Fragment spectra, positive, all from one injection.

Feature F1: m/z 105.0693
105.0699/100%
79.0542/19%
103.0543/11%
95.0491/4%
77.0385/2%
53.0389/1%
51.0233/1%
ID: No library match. No formula scored well. Mass differences fit C2H4 to 77.0385. Fragments with one fitting formula: 103.0543 C8H7+, 79.0542 C6H7+, 77.0385 C6H5+, 53.0389 C4H5+. Observed at 6.2 min.

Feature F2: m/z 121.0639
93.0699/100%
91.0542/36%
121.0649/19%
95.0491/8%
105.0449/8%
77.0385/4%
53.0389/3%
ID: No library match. No formula scored well. Mass differences fit CO to 93.0699, CH2O to 91.0542. Fragments with one fitting formula: 105.0449 C6H5N2+, 95.0491 C6H7O+, 93.0699 C7H9+, 91.0542 C7H7+. Commonly read as 91.0542 (benzyl or tropylium), though other structures fit. Observed at 6.2 min.

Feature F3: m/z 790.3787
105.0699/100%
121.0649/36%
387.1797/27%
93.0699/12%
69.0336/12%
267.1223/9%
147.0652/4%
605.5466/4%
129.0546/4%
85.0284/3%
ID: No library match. No formula scored well. Fragments with one fitting formula: 121.0649 C8H9O+, 105.0699 C8H9+, 93.0699 C7H9+, 69.0336 C4H5O+. Observed at 6.2 min.

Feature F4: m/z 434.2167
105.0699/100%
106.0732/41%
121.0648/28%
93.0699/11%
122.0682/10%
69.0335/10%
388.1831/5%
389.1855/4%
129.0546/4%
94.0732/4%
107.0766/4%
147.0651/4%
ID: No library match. No formula scored well. Fragments with one fitting formula: 121.0648 C8H9O+, 105.0699 C8H9+, 93.0699 C7H9+, 69.0335 C4H5O+. Observed at 6.2 min.

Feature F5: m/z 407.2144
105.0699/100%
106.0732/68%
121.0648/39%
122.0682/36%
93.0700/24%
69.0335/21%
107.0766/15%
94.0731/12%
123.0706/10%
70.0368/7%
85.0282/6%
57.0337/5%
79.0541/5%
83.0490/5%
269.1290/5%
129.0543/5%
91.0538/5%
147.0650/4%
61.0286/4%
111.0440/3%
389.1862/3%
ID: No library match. Formula candidates: C16H31N4O8+ (80% of fragment height). Fragments with one fitting formula: 121.0648 C8H9O+, 105.0699 C8H9+, 93.0700 C7H9+, 85.0282 C4H5O2+, 83.0490 C5H7O+, 79.0541 C6H7+, 69.0335 C4H5O+, 57.0337 C3H5O+. Observed at 6.2 min.

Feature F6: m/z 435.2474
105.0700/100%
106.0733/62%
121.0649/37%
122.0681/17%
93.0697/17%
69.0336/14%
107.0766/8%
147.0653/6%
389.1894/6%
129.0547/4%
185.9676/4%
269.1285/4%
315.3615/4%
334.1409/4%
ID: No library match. No formula scored well. Fragments with one fitting formula: 147.0653 C6H11O4+, 121.0649 C8H9O+, 105.0700 C8H9+, 93.0697 C7H9+, 69.0336 C4H5O+. Observed at 6.2 min.

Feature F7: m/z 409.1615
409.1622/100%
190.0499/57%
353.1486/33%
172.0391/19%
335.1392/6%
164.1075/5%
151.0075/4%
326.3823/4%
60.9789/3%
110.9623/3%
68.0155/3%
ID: The ion is C22H26NaO6+. Another ion of the same compound would help confirm this. Some main peaks are unassigned, so the spectrum may be mixed. Observed at 6.2 min.

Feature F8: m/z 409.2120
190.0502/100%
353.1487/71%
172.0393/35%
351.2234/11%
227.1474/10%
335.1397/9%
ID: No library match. Formula candidates: C24H29N2O4+ (81% of fragment height). If right, neutral C24H28N2O4, [M+H]+. Under C24H29N2O4+: fragment formulas: 353.1487 C20H21N2O4+, 335.1397 C20H19N2O3+, 190.0502 C10H8NO3+, 172.0393 C10H6NO2+. Mass differences fit C4H8 to 353.1487. Observed at 6.2 min.

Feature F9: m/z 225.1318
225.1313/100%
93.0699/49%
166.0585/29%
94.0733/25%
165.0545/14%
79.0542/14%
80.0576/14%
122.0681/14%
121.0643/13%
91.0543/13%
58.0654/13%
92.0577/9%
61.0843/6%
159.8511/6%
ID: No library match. No formula scored well. Mass differences fit C3H9N to 166.0585. Fragments with one fitting formula: 93.0699 C7H9+, 91.0543 C7H7+, 79.0542 C6H7+, 58.0654 C3H8N+. Commonly read as 91.0543 (benzyl or tropylium), though other structures fit. Observed at 6.3 min.

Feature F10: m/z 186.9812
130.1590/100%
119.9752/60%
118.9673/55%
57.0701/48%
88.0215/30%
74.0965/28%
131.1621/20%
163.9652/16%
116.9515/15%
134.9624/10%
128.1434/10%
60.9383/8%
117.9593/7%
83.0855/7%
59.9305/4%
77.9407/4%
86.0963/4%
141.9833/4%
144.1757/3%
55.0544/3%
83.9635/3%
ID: Likely inorganic or metal-containing ion. This scan alone may not settle the call. Observed at 6.4 min.

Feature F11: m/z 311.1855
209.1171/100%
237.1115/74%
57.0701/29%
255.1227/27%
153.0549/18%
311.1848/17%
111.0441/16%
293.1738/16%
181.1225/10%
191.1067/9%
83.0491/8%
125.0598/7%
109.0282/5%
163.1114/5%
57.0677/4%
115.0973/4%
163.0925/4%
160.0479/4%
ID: C17H27O5+; most likely C17H26O5 as [M+H]+. No structure assigned. Observed at 6.4 min.
Peaks:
57.0701: C4H9+
83.0491: C5H7O+
109.0282: C6H5O2+
111.0441: C6H7O2+
125.0598: C7H9O2+
153.0549: C8H9O3+
163.1114: C11H15O+
181.1225: C11H17O2+
191.1067: C12H15O2+
209.1171: C12H17O3+
237.1115: C13H17O4+
255.1227: C13H19O5+
293.1738: C17H25O4+
311.1848: C17H27O5+ precursor

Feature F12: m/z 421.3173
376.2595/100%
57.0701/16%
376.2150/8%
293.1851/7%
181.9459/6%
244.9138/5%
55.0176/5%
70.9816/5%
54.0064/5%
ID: Tentative composition C23H41N4O3+. Observed at 6.4 min.
Structure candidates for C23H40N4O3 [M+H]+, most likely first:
0.16 COCCOCCCNC(=NCC(C1CC1)N(C)C)Nc1ccc(OC(C)C)cc1
0.84 something else
Peaks:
55.0176: C3H3O+
57.0701: C4H9+
293.1851: C16H25N2O3+
376.2595: C21H34N3O3+

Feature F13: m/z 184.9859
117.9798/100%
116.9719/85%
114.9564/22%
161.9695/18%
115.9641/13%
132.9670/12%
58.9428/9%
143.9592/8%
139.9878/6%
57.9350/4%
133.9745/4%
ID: Likely inorganic or metal-containing ion. Observed at 6.5 min.

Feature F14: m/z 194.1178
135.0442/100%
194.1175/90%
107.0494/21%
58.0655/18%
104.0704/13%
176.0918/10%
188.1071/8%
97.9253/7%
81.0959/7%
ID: Tentatively (4-carboxyphenyl)methyl-trimethylazanium, C[N+](C)(C)Cc1ccc(C(=O)O)cc1 (C11H16NO2, [M]+). Observed at 6.5 min.
Structure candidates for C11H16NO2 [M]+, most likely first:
0.55 (4-carboxyphenyl)methyl-trimethylazanium, C[N+](C)(C)Cc1ccc(C(=O)O)cc1
0.06 (3-carboxyphenyl)methyl-trimethylazanium, C[N+](C)(C)Cc1cccc(C(=O)O)c1
0.39 something else
Peaks:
58.0655: C3H8N+
104.0704: C4H10NO2+
107.0494: C7H7O+
135.0442: C8H7O2+
194.1175: C11H16NO2+ precursor

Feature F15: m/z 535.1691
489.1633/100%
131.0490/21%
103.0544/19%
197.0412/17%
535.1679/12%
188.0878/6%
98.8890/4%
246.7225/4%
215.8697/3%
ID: Tentatively CC(C)(C(=O)O)c1cc2cc(NC(=O)C3(c4ccc5c(c4)OC(F)(F)O5)CC3)c(F)cc2n1CC(O)CO (C26H25F3N2O7, [M+H]+). Class: Indoles and derivatives. Observed at 6.5 min.
Structure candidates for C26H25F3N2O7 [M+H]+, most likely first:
0.70 CC(C)(C(=O)O)c1cc2cc(NC(=O)C3(c4ccc5c(c4)OC(F)(F)O5)CC3)c(F)cc2n1CC(O)CO
0.30 something else
Peaks:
131.0490: C9H7O+
489.1633: C25H24F3N2O5+
535.1679: C26H26F3N2O7+ precursor

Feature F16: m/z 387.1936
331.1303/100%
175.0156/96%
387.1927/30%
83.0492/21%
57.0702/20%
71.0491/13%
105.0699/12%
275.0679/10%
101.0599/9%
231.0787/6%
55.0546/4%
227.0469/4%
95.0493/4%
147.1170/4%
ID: Tentative composition C21H27N2O5+. Observed at 6.6 min.

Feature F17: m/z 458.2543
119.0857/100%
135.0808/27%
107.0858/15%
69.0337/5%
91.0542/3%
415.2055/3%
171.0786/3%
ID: Tentative composition C26H36NO6+. Another ion of the same compound would help confirm this. Observed at 6.6 min.
Peaks:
69.0337: C4H5O+
107.0858: C8H11+
119.0857: C9H11+
135.0808: C9H11O+

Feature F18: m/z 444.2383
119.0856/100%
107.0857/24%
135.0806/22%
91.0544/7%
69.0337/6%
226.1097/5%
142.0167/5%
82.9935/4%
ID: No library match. No formula scored well. Fragments with one fitting formula: 135.0806 C9H11O+, 119.0856 C9H11+, 107.0857 C8H11+, 91.0544 C7H7+, 69.0337 C4H5O+. Observed at 6.6 min.

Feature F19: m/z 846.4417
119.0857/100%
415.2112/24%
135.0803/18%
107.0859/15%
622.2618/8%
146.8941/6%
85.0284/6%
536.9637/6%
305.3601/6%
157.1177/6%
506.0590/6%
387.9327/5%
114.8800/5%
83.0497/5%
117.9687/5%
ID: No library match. No formula scored well. Fragments with one fitting formula: 135.0803 C9H11O+, 119.0857 C9H11+, 107.0859 C8H11+, 85.0284 C4H5O2+. Observed at 6.7 min.

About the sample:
Source: Homo sapiens
Acquired on: Q Exactive
Clinical group: cystic fibrosis
Study: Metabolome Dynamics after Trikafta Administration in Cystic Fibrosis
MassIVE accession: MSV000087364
